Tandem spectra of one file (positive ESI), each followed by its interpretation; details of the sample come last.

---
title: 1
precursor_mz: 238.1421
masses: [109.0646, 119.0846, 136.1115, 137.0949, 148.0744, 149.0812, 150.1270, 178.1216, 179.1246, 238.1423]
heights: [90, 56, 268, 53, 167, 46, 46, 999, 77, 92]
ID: Losses from the precursor: C2H4O2 to 178.1216. C13H20NO3+; most likely C13H19NO3 as [M+H]+. No structure assigned. This scan alone may not settle the call. Observed at 331 s.

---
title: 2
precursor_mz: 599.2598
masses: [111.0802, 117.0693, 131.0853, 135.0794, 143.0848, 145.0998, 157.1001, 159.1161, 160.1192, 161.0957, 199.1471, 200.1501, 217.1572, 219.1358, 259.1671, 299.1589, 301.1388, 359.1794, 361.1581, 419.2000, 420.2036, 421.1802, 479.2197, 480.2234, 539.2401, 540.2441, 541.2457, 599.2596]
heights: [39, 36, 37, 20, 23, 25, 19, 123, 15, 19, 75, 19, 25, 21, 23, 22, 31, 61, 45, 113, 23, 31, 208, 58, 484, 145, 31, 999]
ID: Losses from the precursor: C2H4O2 to 539.2401, C6H12O6 to 419.2000. Observed at 332 s.

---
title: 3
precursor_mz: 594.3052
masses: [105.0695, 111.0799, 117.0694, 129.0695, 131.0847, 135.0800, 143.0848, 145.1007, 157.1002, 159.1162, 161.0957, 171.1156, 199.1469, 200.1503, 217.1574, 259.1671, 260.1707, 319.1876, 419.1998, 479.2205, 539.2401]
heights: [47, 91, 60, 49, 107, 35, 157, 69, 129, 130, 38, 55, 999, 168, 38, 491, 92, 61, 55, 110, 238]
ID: C27H48NO13+; most likely C27H44O13 as [M+NH4]+. No structure assigned. Observed at 333 s.

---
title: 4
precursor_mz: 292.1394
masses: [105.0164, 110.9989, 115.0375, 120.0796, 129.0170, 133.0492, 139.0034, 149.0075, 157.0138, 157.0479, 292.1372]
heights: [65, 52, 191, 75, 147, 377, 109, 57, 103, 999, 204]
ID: Fragments: 157.0138 C6H5O5+, 149.0075 C4H5O6+, 133.0492 C5H9O4+, 129.0170 C5H5O4+. C12H22NO7+; most likely C12H18O7 as [M+NH4]+. No structure assigned. Observed at 340 s.

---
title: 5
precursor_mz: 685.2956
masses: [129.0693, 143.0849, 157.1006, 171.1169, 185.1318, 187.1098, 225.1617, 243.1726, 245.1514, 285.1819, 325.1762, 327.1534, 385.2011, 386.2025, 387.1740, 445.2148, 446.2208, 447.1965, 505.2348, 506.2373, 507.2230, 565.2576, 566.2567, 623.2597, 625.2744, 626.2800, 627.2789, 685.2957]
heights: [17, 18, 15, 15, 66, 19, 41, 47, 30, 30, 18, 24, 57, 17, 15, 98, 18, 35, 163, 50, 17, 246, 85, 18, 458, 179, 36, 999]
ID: Losses from the precursor: C2H4O2 to 625.2744, C6H12O6 to 505.2348. Observed at 344 s.

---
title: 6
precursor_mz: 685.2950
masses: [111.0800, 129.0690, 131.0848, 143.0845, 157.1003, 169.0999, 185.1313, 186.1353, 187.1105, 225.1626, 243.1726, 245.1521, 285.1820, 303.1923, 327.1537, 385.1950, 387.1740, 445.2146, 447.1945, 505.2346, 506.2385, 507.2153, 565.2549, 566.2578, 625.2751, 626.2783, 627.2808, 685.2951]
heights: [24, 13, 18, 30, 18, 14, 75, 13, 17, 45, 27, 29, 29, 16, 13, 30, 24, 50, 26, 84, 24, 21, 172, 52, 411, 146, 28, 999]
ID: Losses from the precursor: C2H4O2 to 625.2751, C6H12O6 to 505.2346. Observed at 347 s.

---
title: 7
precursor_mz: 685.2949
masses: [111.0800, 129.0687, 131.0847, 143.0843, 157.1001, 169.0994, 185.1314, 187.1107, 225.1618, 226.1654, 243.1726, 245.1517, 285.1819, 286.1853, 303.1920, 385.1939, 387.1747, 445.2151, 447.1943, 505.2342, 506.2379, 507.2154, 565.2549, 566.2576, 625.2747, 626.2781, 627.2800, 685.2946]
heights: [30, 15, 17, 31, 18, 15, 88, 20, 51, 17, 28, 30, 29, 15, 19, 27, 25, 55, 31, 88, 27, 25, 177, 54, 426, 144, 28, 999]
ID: Losses from the precursor: C2H4O2 to 625.2747, C6H12O6 to 505.2342. Observed at 348 s.

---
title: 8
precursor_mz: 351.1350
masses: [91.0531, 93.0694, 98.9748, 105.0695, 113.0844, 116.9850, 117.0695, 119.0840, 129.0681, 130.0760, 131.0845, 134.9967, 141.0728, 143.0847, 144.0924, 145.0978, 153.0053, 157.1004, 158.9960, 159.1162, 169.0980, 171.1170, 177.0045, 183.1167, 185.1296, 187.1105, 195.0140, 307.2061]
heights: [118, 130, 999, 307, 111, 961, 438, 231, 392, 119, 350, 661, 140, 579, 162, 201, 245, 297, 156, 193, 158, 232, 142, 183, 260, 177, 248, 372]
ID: Unknown. Observed at 349 s.

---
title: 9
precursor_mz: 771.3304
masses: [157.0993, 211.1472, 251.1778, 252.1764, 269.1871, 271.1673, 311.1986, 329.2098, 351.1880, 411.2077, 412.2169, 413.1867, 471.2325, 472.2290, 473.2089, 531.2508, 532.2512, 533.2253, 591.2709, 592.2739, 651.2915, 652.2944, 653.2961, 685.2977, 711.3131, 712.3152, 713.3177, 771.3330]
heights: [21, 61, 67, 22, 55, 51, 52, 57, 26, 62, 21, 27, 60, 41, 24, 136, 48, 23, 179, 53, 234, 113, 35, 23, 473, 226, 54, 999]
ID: Losses from the precursor: C2H4O2 to 711.3131, C6H12O6 to 591.2709. Observed at 355 s.

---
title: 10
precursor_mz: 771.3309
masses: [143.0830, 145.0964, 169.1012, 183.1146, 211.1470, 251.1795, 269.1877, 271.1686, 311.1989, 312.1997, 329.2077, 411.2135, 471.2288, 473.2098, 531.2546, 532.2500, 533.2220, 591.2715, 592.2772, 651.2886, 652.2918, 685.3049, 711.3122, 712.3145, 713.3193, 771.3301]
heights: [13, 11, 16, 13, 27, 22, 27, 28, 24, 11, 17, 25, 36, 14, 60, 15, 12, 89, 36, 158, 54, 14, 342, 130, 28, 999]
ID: Losses from the precursor: C2H4O2 to 711.3122, C6H12O6 to 591.2715. Observed at 357 s.

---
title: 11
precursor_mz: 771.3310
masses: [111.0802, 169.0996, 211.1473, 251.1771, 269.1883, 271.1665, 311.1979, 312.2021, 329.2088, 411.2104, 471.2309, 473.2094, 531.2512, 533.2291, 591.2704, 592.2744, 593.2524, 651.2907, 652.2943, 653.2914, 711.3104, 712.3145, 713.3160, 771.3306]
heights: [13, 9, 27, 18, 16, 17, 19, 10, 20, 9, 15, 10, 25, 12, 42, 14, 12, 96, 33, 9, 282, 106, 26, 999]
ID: Losses from the precursor: C2H4O2 to 711.3104, C6H12O6 to 591.2704. Observed at 358 s.

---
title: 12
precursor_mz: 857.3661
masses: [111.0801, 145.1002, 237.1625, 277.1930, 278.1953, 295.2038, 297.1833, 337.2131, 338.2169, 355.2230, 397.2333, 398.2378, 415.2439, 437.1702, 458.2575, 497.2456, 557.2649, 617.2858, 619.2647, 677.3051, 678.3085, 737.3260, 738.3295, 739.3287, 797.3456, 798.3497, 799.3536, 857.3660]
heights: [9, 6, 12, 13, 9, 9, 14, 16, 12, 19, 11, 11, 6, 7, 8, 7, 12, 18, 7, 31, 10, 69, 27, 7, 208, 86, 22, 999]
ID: Losses from the precursor: C2H4O2 to 797.3456, C6H12O6 to 677.3051. Observed at 369 s.

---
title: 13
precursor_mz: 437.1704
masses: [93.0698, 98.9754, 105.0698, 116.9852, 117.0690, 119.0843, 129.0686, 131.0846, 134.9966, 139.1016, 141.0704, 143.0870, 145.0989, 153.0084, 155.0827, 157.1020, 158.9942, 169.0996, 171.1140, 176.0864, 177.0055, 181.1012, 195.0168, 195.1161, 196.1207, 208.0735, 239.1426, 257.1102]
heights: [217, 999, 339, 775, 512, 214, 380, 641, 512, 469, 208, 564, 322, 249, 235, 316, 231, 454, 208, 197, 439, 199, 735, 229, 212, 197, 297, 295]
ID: Losses from the precursor: C6H12O6 to 257.1102. Observed at 370 s.

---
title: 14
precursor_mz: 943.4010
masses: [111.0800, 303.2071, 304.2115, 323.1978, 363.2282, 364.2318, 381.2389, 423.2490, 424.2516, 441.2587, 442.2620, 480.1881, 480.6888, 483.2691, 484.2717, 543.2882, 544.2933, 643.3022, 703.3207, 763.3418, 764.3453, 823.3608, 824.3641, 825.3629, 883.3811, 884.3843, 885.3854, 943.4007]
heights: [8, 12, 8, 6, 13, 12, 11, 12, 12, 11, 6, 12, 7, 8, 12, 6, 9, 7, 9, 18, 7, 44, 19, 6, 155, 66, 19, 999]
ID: Losses from the precursor: C2H4O2 to 883.3811, C6H12O6 to 763.3418. Observed at 379 s.

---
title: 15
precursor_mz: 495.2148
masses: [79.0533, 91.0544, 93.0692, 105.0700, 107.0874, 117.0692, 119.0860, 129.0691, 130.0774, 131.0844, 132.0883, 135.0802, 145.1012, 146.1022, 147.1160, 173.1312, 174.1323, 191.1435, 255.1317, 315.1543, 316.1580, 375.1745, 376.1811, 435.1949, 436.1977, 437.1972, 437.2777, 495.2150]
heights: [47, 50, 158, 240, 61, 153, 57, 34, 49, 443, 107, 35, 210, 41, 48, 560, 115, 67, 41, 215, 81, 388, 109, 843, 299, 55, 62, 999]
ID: Losses from the precursor: C2H4O2 to 435.1949, C6H12O6 to 315.1543. Fragments with one fitting formula: 107.0874 C8H11+. Tentative formulas, best first: C27H31N2O7+ (score 0.09, explains 93%). Observed at 386 s.

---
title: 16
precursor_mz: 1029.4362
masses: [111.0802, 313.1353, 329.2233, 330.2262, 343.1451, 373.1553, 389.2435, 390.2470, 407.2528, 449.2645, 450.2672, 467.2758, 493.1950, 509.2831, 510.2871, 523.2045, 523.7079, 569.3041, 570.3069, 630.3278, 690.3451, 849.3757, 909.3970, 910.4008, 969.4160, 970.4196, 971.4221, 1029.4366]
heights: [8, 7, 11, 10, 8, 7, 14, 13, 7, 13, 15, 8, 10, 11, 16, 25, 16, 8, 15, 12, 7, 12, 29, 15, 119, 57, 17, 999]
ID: Losses from the precursor: C2H4O2 to 969.4160, C6H12O6 to 849.3757. Observed at 389 s.

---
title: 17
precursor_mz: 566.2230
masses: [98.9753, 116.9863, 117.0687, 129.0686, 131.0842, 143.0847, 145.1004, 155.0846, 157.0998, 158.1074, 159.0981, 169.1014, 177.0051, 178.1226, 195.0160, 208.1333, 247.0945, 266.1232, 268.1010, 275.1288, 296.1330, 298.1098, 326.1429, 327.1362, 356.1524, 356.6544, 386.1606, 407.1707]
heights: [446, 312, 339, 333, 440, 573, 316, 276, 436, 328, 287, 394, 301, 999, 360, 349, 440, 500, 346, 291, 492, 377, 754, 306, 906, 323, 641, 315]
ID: Losses from the precursor: C6H12O6 to 386.1606. Observed at 396 s.

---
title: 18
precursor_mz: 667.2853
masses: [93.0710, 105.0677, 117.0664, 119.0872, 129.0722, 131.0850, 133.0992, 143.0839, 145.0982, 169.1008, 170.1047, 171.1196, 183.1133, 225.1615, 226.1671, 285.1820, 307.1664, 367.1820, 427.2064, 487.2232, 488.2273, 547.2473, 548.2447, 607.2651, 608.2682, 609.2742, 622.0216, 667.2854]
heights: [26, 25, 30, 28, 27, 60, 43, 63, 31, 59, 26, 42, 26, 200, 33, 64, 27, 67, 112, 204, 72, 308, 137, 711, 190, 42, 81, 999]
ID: Losses from the precursor: C2H4O2 to 607.2651, C6H12O6 to 487.2232. Observed at 409 s.

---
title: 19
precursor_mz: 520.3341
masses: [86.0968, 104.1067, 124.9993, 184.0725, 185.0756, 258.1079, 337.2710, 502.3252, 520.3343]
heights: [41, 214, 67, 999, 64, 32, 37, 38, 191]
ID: A weak lead: LPC 18:2, C26H50NO7P, [M+H]+. Observed at 410 s.

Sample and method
Source given for the study: food metagenome
Mass spectrometer: maXis
Preparation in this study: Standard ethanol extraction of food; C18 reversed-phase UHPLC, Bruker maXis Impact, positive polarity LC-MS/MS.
Study design: Untargeted LC-MS/MS metabolomics of a plate of diverse complex food samples from the Global FoodOmics project. Each run is a different food item extracted with ethanol; no treatment comparison is designed.
Extract: ethanol
Material: food
Method: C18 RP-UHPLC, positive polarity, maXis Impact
Data set: GFOP - Food - Plate9 complex
